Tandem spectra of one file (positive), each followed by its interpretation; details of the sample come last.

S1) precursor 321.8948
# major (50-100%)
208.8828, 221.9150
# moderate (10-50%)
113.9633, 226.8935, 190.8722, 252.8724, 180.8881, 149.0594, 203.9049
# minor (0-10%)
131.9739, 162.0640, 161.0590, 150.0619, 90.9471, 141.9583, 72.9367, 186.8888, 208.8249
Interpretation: Likely inorganic or metal-containing ion. RT 18.7 min.

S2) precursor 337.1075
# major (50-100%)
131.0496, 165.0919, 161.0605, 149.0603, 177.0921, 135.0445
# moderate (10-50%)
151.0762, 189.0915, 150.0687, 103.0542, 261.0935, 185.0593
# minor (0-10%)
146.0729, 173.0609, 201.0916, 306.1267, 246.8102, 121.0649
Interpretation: Fragments with one fitting formula: 121.0649 C8H9O+, 103.0542 C8H7+. RT 19.0 min.

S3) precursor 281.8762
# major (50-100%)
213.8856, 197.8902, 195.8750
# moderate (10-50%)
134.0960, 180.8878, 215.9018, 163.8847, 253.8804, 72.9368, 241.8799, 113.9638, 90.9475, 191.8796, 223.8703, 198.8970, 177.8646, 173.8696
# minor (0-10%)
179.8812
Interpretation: Best ion formula, uncertain: C6H6Br2NO2+. Some main peaks are unassigned, so the spectrum may be mixed. RT 18.9 min.

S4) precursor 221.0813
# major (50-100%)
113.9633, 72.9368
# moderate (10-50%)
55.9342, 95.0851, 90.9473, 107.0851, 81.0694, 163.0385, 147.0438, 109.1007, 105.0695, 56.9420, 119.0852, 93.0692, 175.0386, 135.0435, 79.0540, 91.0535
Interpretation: Ion formula C12H13O4+; adduct and structure open. RT 18.8 min.

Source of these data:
Source: Piper nigrum
Study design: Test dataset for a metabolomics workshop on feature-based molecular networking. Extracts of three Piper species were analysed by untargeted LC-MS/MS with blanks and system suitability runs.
Run details: method: Orbitrap ID-X, LC-MS/MS
Dataset: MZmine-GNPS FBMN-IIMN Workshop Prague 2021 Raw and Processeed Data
